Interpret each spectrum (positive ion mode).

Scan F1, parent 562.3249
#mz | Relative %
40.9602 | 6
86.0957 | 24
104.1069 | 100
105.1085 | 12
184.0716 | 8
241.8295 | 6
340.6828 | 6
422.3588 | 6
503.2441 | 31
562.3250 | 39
Likely the lipid LPC 18:0 (C26H54NO7P, [M+K]+). This ion alone may not settle the call. Retention 748 s.
Peak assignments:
86.0957 C5H12N+
104.1069 C5H14NO+
562.3250 C26H54KNO7P+ precursor

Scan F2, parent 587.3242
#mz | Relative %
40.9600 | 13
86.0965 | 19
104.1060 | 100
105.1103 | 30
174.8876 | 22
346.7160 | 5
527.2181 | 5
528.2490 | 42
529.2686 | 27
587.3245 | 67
Precursor loses C3H9N to 528.2490. Small ions: 104.1060 C5H14NO+, 86.0965 C5H12N+. Often a marker: 104.1060 (choline), 86.0965 (leucine or isoleucine immonium); isomers are possible. No confident formula. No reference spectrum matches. Retention 721 s.

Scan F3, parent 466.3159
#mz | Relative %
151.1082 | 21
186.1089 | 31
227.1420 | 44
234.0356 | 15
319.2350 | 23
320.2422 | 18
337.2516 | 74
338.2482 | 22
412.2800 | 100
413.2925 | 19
Likely formula C26H43NO6 ([M+H]+, ion C26H44NO6+). Likely class: Steroids and steroid derivatives. Retention 903 s.
Structure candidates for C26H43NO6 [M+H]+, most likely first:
CC(CCC(=O)NCC(=O)O)C1CCC2C3(O)CCC4CC(O)CCC4(C)C3CC(O)C12C: 0.05
CC(CCC(=O)NCC(=O)O)C1CCC2C3CC(O)C4C(O)CCCC4(C)C3CC(O)C12C: 0.04
CC(CCC(=O)NCC(=O)O)C1CCC2C3CC(O)C4CC(O)CCC4(C)C3CC(O)C12C: 0.03
not listed: 0.88
Peak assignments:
227.1420 C16H19O+
320.2422 C16H34NO5+
337.2516 C24H33O+
338.2482 C23H32NO+
412.2800 C23H40O6+•
413.2925 C26H39NO3+•

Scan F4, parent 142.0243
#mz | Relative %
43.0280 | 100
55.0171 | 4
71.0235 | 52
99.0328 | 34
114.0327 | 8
Tentative composition C4H4N3O3+. This scan alone may not settle the call. Retention 850 s.

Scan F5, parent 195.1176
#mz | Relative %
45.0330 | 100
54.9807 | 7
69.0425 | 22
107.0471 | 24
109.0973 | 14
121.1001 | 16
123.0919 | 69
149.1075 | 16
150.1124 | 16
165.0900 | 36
Small ions: 45.0330 C2H5O+. No confident formula. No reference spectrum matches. Retention 904 s.

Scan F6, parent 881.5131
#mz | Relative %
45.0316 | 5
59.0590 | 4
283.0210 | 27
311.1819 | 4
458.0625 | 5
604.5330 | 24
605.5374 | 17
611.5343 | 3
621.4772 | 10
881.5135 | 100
Likely formula C45H79O13P ([M+Na]+, ion C45H79NaO13P+). Likely class: Glycerophospholipids. Retention 1123 s.
Peak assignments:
311.1819 C15H28NaO5+
881.5135 C45H79NaO13P+ precursor

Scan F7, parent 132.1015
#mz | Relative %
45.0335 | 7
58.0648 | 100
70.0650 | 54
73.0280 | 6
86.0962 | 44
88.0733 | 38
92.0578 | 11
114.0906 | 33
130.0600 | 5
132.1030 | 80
[M+H]+ of C6H13NO2; a weak lead is 4-(2-Hydroxyethyl)morpholine, OCCN1CCOCC1 or something close to it. Retention 767 s.
Structure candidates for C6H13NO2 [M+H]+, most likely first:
4-(2-Hydroxyethyl)morpholine, OCCN1CCOCC1: 0.53
not listed: 0.47
Peak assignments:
45.0335 C2H5O+ (loss of C4H9NO)
58.0648 C3H8N+ (loss of C3H6O2)
70.0650 C4H8N+ (loss of C2H6O2)
73.0280 C3H5O2+ (loss of C3H9N)
86.0962 C5H12N+ (loss of CH2O2)
114.0906 C6H12NO+ (loss of H2O)
132.1030 C6H14NO2+ precursor

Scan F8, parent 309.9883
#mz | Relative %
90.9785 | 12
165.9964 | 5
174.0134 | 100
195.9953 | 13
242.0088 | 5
Tentative formulas, best first: C7H9N3O7PS+ 0.25. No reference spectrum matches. Retention 925 s.

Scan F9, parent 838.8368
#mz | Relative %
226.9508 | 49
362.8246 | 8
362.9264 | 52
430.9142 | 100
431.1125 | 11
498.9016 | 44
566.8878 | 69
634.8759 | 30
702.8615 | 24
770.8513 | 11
Likely salt cluster ion: C12H8O20F6Na11+. Retention 1076 s.

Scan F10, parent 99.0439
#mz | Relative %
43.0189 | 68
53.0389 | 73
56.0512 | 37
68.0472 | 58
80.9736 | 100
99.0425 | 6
The ion is C5H7O2+. This scan alone may not settle the call. Much of the strong signal is not assigned to this ion. Retention 877 s.

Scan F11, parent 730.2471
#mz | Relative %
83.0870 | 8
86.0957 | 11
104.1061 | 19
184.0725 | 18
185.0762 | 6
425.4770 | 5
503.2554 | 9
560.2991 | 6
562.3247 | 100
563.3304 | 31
Small ions: 104.1061 C5H14NO+, 86.0957 C5H12N+. Often a marker: 104.1061 (choline); isomers are possible. No confident formula. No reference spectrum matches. Retention 698 s.

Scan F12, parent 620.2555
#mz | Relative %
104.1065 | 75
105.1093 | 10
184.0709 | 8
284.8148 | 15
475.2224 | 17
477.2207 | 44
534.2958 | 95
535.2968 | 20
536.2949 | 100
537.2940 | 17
Small ions: 104.1065 C5H14NO+. Often a marker: 104.1065 (choline); isomers are possible. No confident formula. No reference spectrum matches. Retention 704 s.

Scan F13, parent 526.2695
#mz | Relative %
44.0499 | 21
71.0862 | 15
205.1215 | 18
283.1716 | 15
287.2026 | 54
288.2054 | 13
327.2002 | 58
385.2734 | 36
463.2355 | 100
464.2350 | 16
Small ions: 71.0862 C5H11+, 44.0499 C2H6N+. No confident formula. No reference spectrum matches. Retention 890 s.

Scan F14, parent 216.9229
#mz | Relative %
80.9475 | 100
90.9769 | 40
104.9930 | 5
Reads as inorganic or metal-containing ion. Retention 926 s.

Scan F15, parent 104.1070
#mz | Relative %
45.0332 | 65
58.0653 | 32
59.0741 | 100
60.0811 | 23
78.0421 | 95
The ion is C5H14NO+. Retention 993 s.

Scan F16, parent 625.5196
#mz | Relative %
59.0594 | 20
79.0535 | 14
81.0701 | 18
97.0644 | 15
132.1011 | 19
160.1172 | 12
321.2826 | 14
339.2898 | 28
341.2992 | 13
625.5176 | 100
Tentative composition C41H69O4+. This scan alone may not settle the call. Retention 1111 s.

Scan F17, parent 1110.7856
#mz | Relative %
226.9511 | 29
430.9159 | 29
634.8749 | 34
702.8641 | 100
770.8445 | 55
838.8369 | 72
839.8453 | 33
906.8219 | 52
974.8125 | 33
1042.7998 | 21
Likely salt cluster ion: C16H12O28F6Na15+. Retention 1060 s.

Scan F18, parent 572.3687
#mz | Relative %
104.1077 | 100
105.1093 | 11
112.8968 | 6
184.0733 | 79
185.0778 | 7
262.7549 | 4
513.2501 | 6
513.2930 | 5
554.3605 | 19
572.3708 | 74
Likely the lipid LPC 20:1 (C28H56NO7P, [M+Na]+). This ion alone may not settle the call. Retention 709 s.
Peak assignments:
104.1077 C5H14NO+
513.2930 C25H47NaO7P+ (loss of C3H9N)
554.3605 C28H54NNaO6P+ (loss of H2O)
572.3708 C28H56NNaO7P+ precursor

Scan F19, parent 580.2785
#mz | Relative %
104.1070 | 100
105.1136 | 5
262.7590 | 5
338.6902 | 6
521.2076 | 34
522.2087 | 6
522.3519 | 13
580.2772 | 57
Precursor loses C3H9N to 521.2076. Small ions: 104.1070 C5H14NO+. Often a marker: 104.1070 (choline); isomers are possible. No confident formula. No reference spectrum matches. Retention 710 s.

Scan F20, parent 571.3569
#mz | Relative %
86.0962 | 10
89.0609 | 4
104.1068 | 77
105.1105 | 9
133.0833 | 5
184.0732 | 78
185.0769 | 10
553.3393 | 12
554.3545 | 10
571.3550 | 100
Small ions: 104.1068 C5H14NO+, 86.0962 C5H12N+. Often a marker: 104.1068 (choline); isomers are possible. No confident formula. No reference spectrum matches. Retention 711 s.

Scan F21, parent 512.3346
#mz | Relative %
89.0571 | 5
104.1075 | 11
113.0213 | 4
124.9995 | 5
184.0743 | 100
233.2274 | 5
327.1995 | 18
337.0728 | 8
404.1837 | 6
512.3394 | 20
The ion is C24H51NO8P+. This scan alone may not settle the call. Retention 838 s.

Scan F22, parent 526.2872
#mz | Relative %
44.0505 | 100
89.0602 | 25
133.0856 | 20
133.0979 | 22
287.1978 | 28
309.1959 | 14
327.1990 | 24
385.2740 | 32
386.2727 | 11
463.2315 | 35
Small ions: 89.0602 C4H9O2+. Often a marker: 89.0602 (polyethylene glycol unit); isomers are possible. No confident formula. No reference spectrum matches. Retention 832 s.

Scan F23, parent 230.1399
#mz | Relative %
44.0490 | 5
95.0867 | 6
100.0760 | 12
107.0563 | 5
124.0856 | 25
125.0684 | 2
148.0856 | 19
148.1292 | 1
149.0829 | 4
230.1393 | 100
The ion is C12H16N5+. This scan alone may not settle the call. Retention 893 s.

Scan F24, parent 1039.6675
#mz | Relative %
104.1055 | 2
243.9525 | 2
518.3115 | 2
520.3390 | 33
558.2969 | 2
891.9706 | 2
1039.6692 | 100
Tentative composition C52H101N2O14P2+. This ion alone may not settle the call. Retention 749 s.

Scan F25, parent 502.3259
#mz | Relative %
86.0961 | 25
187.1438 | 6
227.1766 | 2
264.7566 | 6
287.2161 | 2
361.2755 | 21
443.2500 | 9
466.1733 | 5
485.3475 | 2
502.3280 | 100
A weak lead: LPC O-16:1, C24H50NO6P, [M+Na]+. Retention 741 s.
Peak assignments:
86.0961 C5H12N+
502.3280 C24H50NNaO6P+ precursor

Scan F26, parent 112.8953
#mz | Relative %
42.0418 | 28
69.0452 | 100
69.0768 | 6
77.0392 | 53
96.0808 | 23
No confident formula. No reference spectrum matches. Retention 774 s.

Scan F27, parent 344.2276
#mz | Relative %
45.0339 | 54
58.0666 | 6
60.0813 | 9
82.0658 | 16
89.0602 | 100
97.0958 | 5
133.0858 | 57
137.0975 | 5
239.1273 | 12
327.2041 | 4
[M+NH4]+ of C14H30O8; probably heptaethylene glycol, OCCOCCOCCOCCOCCOCCOCCO or a near isomer. Likely class: Organooxygen compounds. Retention 894 s.
Structure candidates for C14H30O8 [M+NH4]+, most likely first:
heptaethylene glycol, OCCOCCOCCOCCOCCOCCOCCO: 0.44
not listed: 0.56
Peak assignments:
45.0339 C2H5O+
89.0602 C4H9O2+
133.0858 C6H13O3+

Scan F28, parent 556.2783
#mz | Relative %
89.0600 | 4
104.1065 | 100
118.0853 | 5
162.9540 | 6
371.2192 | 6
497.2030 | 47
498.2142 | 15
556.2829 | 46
Tentative composition C24H49KNNaO7P+. This ion alone may not settle the call. Retention 715 s.
Peak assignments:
104.1065 C5H14NO+
118.0853 C5H12NO2+
497.2030 C21H40KNaO7P+ (loss of C3H9N)
556.2829 C24H49KNNaO7P+ precursor

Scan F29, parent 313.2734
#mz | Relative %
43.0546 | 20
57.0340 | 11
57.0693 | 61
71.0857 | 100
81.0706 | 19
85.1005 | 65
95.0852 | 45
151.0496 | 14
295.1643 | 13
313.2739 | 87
A weak lead: MG 16:0, C19H38O4, [M+H-H2O]+. Retention 752 s.
Peak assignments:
43.0546 C3H7+
57.0340 C3H5O+
57.0693 C4H9+
71.0857 C5H11+
81.0706 C6H9+
85.1005 C6H13+
95.0852 C7H11+
313.2739 C19H37O3+ precursor

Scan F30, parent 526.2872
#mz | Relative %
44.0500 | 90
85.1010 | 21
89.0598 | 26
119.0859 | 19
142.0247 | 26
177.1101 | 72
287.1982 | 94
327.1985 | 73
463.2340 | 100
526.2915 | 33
Small ions: 119.0859 C9H11+, 89.0598 C4H9O2+, 85.1010 C6H13+, 44.0500 C2H6N+. Often a marker: 89.0598 (polyethylene glycol unit); isomers are possible. No confident formula. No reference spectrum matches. Retention 877 s.

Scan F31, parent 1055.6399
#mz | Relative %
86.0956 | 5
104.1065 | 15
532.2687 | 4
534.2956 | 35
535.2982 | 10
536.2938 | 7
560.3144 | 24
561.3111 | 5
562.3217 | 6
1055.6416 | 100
Small ions: 104.1065 C5H14NO+, 86.0956 C5H12N+. Often a marker: 104.1065 (choline); isomers are possible. No confident formula. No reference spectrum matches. Retention 725 s.

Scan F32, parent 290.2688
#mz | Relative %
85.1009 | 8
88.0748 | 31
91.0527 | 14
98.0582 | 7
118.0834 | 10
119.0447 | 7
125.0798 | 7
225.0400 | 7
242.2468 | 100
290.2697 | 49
[M+H]+ of C16H35NO3; a weak lead is N,N-bis(2-hydroxyethyl)dodecan-1-amine oxide, CCCCCCCCCCCC[N+]([O-])(CCO)CCO or something close to it. Likely class: Organonitrogen compounds. This scan alone may not settle the call. Retention 769 s.
Structure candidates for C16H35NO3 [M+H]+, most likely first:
N,N-bis(2-hydroxyethyl)dodecan-1-amine oxide, CCCCCCCCCCCC[N+]([O-])(CCO)CCO: 0.62
not listed: 0.38
Peak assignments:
85.1009 C6H13+
88.0748 C4H10NO+
242.2468 C15H32NO+ (loss of CH4O2)
290.2697 C16H36NO3+ precursor

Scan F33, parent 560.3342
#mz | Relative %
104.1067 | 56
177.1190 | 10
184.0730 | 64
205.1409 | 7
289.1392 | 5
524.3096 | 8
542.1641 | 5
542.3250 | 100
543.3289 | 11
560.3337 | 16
Likely the lipid LPC 20:4;O (C28H50NO8P, [M+H]+). Retention 859 s.
Peak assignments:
104.1067 C5H14NO+
184.0730 C5H15NO4P+
289.1392 C10H26O7P+
542.3250 C28H49NO7P+ (loss of H2O)
560.3337 C28H51NO8P+ precursor

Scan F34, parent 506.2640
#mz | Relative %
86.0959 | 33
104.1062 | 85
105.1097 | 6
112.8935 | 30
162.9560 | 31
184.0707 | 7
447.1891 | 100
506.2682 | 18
Likely the lipid LPC 14:0 (C22H46NO7P, [M+K]+). Retention 706 s.
Peak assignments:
86.0959 C5H12N+
104.1062 C5H14NO+
162.9560 C2H5KO4P+
447.1891 C19H37KO7P+ (loss of C3H9N)
506.2682 C22H46KNO7P+ precursor

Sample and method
Organism: Homo sapiens
MS platform: 6545 Q-TOF LC/MS
Sample metadata: dose: 10 uL injection
Project: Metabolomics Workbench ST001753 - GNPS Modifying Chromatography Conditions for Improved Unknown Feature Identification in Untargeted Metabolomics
Tags: GNPS
MassIVE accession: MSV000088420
